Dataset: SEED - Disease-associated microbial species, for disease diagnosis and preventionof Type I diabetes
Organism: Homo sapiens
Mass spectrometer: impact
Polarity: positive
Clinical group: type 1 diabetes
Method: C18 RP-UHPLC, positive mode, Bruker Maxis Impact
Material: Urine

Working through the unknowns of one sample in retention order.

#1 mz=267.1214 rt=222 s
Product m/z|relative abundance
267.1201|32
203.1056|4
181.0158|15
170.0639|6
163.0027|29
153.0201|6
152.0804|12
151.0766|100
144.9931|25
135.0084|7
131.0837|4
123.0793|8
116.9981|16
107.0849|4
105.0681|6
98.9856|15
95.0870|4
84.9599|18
Composition C12H20NaO5+; not identified further. Another ion of the same compound would help confirm this.

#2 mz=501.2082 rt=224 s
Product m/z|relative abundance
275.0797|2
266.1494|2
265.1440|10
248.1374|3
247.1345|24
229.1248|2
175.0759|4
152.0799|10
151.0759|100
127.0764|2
Tentative composition C26H30FN2O7+. A better scan would help confirm this.

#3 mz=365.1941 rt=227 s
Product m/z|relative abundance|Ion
365.1949|10|C16H33N2O3S2+ (precursor)
317.1902|21|C15H29N2O3S+ (loss of CH4S)
287.1261|10|C13H23N2OS2+ (loss of C3H10O2)
269.1880|6|C14H25N2O3+ (loss of C2H8S2)
254.1592|22|C14H24NOS+
219.0880|36|C10H19OS2+
206.1550|13|C13H20NO+
180.1025|12|C10H14NO2+
171.0848|67|C9H15OS+
147.1144|29|
141.0186|7|
135.1189|7|
130.0870|43|C6H12NO2+
129.1030|6|C6H13N2O+
124.0812|7|
123.0806|100|C8H11O+
95.0849|22|C7H11+
84.0805|66|C5H10N+
Ion C16H33N2O3S2+, likely [M+H]+ of C16H32N2O3S2; structure open. Likely class: Carboxylic acids and derivatives.
Ranked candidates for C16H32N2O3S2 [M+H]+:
- CSCCC(CCCCC(=O)NCCCCC(N)C(=O)O)SC (in silico) 0.18
- none of these 0.82

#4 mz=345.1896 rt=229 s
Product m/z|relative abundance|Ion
345.1897|80|C15H30NaO7+ (precursor)
301.0991|5|
274.1729|10|
273.1687|100|
273.0910|5|
261.1025|5|
259.0860|8|
257.0787|4|
253.1941|4|
207.1035|10|C12H15O3+
203.1059|6|C13H15O2+
165.0552|7|C9H9O3+
163.1144|4|
161.0941|4|
157.1027|7|C12H13+
135.0788|5|C7H12NaO+
119.0851|4|C9H11+
107.0862|7|C8H11+
Ion C15H30NaO7+, likely [M+Na]+ of C15H30O7; structure open. A better scan would help confirm this.
Ranked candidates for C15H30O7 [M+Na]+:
- CCCCOCCOCCOCCOCCOCCC(=O)O 0.24
- CC(O)COC(C)COC(C)COC(C)COCCC(=O)O 0.06
- CC(O)COC(C)COC(C)COC(C)COC(C)C(=O)O (in silico) 0.05
- none of these 0.65

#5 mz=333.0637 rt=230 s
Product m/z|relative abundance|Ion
333.0641|66|C12H14N4NaO4S+ (precursor)
331.2317|31|
330.2283|16|
271.2078|6|
250.9413|8|
208.9974|6|
149.0597|20|C9H9O2+
145.1037|7|
144.1031|13|
128.1142|9|
127.1120|23|
116.9863|7|
110.1045|32|
109.1012|100|C8H13+
105.0347|6|C7H5O+
98.9745|13|H3O4S+
85.0288|10|C4H5O2+
67.0542|14|C5H7+
Likely Sulfadimethoxine, COc1cc(NS(=O)(=O)c2ccc(N)cc2)nc(OC)n1 (C12H14N4O4S, [M+Na]+). Likely class: Benzene and substituted derivatives. Another ion of the same compound would help confirm this.

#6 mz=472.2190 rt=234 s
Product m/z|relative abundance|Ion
470.2637|3|
345.1834|4|
341.1269|2|
301.1436|2|
295.1888|4|
295.1658|2|
289.1326|3|
287.1184|5|
279.1598|7|C16H23O4+
261.1508|7|C16H21O3+
201.1669|5|
167.0720|2|
166.0960|12|
165.0919|100|C10H13O2+
161.1349|2|
145.1015|2|
141.0182|10|C6H5O4+
127.0762|2|
[M+NH4]+ of C22H30O10; probably alpha-CEHC glucuronide, Cc1c(C)c2c(c(C)c1OC1OC(C(=O)O)C(O)C(O)C1O)CCC(C)(CCC(=O)O)O2 or a near isomer. Likely class: Organooxygen compounds.
Ranked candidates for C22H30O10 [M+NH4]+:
- alpha-CEHC glucuronide, Cc1c(C)c2c(c(C)c1OC1OC(C(=O)O)C(O)C(O)C1O)CCC(C)(CCC(=O)O)O2 0.34
- none of these 0.66

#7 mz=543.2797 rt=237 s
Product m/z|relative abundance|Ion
349.2386|9|C21H33O4+
347.2215|18|C21H31O4+
333.2392|7|
332.2318|22|
331.2279|100|C21H31O3+
329.2114|20|C21H29O3+
314.2218|10|
313.2172|36|C21H29O2+
295.2054|17|C21H27O+
283.2081|13|C20H27O+
272.2110|15|
271.2072|69|C19H27O+
269.1918|8|C19H25O+
253.1965|21|C19H25+
161.0963|8|C11H13O+
159.0297|13|C6H7O5+
149.1320|8|C11H17+
141.0184|30|C6H5O4+
Tentatively Cortolone-3-glucuronide, CC12CC(OC3OC(C(=O)O)C(O)C(O)C3O)CCC1CCC1C2C(=O)CC2(C)C1CCC2(O)C(O)CO or a related isomer (C27H42O11, [M+H]+). Likely class: Steroids and steroid derivatives.
Ranked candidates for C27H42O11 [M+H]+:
- CC12CCC(OC3OC(C(=O)O)C(O)C(O)C3O)CC1CCC1C2C(=O)CC2(C)C1CCC2(O)C(O)CO 0.23
- Cortolone-3-glucuronide, CC12CC(OC3OC(C(=O)O)C(O)C(O)C3O)CCC1CCC1C2C(=O)CC2(C)C1CCC2(O)C(O)CO 0.13
- CC12CCC(O)CC1CCC1C2C(O)CC2(C)C1CCC2(O)C(=O)COC1OC(C(=O)O)C(O)C(O)C1O 0.05
- none of these 0.59

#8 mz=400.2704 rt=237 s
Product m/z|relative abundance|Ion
400.2698|100|C21H38NO6+ (precursor)
297.0658|20|
255.0902|8|
215.0589|7|
197.1539|24|C12H21O2+
179.1448|18|C12H19O+
162.1362|10|
161.1341|73|
144.1011|13|C7H14NO2+
135.1194|7|
133.1021|17|C10H13+
121.1016|44|C9H13+
119.0867|12|C9H11+
113.1005|7|
109.1023|8|C8H13+
105.0699|13|C8H9+
97.0643|9|C6H9O+
85.0297|12|C4H5O2+
Composition C21H38NO6+; not identified further.

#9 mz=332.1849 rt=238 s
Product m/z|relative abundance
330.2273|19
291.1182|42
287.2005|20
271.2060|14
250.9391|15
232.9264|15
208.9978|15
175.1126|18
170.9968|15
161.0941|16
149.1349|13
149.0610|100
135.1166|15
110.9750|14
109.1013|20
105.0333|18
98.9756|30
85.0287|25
Tentative composition C19H26NO4+. A better scan would help confirm this. Some main peaks are unassigned, so the spectrum may be mixed.

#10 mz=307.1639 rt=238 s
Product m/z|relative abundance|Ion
307.1642|6|C14H24N2NaO4+ (precursor)
251.1291|4|C14H19O4+ (loss of H5N2Na)
157.0503|12|C7H9O4+
149.0962|5|C10H13O+
144.1026|11|C7H14NO2+
131.0857|4|C10H11+
129.0772|2|
121.1019|5|C9H13+
107.0862|3|
105.0699|9|C8H9+
93.0699|6|C7H9+
85.0281|100|C4H5O2+
81.0695|14|C6H9+
79.0540|7|C6H7+
Tentative composition C14H24N2NaO4+. Another ion of the same compound would help confirm this.

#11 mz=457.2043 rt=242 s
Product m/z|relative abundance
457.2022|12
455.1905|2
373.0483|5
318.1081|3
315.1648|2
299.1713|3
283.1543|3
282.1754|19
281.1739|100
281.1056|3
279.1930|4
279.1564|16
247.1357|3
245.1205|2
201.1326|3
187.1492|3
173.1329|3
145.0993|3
Reads as metal adduct ion.

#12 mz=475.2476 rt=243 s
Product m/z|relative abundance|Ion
475.2479|100|C22H39N2O7S+ (precursor)
348.1132|7|C14H22NO7S+
315.1471|13|C12H27O7S+
314.2329|6|C17H32NO4+
313.2277|7|C20H29N2O+
298.2017|7|C16H28NO4+
256.1541|14|C13H22NO4+
254.1472|14|
253.1446|82|C14H21O4+
169.1230|23|C10H17O2+
164.0392|22|C5H10NO3S+
151.1126|27|C10H15O+
148.0966|6|C6H14NO3+
144.1023|20|C7H14NO2+
130.0865|18|C6H12NO2+
123.1167|12|C9H15+
122.0267|25|C3H8NO2S+
85.0281|52|C4H5O2+
Ion C22H39N2O7S+, likely [M+H]+ of C22H38N2O7S; structure open.
Ranked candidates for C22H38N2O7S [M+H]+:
- CCCCCC=CC(CC(=O)OC(CC(=O)[O-])C[N+](C)(C)C)SCC(NC(C)=O)C(=O)O (in silico) 0.17
- none of these 0.83

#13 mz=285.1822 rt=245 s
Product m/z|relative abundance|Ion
249.1042|7|
203.0680|14|
159.1178|7|C12H15+
156.1394|8|C9H18NO+
147.0783|22|
145.1039|9|
143.0509|6|
139.1114|11|C9H15O+
137.0626|9|
131.0860|8|C10H11+
131.0553|9|
130.0500|100|C5H8NO3+
129.0669|11|C5H9N2O2+
119.0851|7|C9H11+
98.9782|7|
95.0857|7|C7H11+
93.0689|8|
84.0437|33|C4H6NO+
Ion C14H25N2O4+, likely [M+H]+ of C14H24N2O4; structure open. Likely class: Carboxylic acids and derivatives.

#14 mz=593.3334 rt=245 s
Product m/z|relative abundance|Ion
593.3346|46|C33H45N4O6+ (precursor)
591.3179|7|
470.2603|8|
469.2564|22|C28H37O6+
468.2496|24|C26H34N3O5+
467.2424|3|
466.2368|2|
346.1796|3|
345.1770|22|
344.1735|100|C19H24N2O4+•
343.1660|72|C19H23N2O4+
Ion C33H45N4O6+, likely [M+H]+ of C33H44N4O6; structure open. Likely class: Tetrapyrroles and derivatives.
Ranked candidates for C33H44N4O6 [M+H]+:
- CCC1=C(C)C(=O)NC1CC1=NC(=Cc2[nH]c(CC3NC(=O)C(CC)C3C)c(C)c2CCC(=O)O)C(CCC(=O)O)=C1C (in silico) 0.12
- CCC=C(C)C(Cc1[nH]c(C=C2N=C(CC3NC(=O)C(C)=C3CC)C(C)=C2CCC(=O)O)c(CCC(=O)O)c1C)NC=O 0.04
- none of these 0.84

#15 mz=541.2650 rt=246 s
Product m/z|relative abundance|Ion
365.2336|7|C21H33O5+
348.2262|29|
347.2226|100|C21H31O4+
330.2167|22|
329.2127|95|C21H29O3+
317.2096|7|C20H29O3+
312.2055|9|
311.2008|25|C21H27O2+
299.2014|11|C20H27O2+
293.1909|10|C21H25O+
283.2056|7|C20H27O+
271.2068|21|C19H27O+
269.1915|15|C19H25O+
253.1963|11|C19H25+
225.1673|7|
159.0292|7|C6H7O5+
149.1324|13|C11H17+
141.0180|11|C6H5O4+
Tentatively CC12CCC(OC3OC(C(=O)O)C(O)C(O)C3O)CC1CCC1C2C(=O)CC2(C)C1CCC2(O)C(=O)CO or a related isomer (C27H40O11, [M+H]+). Likely class: Steroids and steroid derivatives.
Ranked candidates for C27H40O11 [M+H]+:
- CC12CCC(OC3OC(C(=O)O)C(O)C(O)C3O)CC1CCC1C2C(=O)CC2(C)C1CCC2(O)C(=O)CO 0.33
- CC12CCC(O)CC1CCC1C2C(=O)CC2(C)C1CCC2(O)C(=O)COC1OC(C(=O)O)C(O)C(O)C1O 0.23
- none of these 0.44
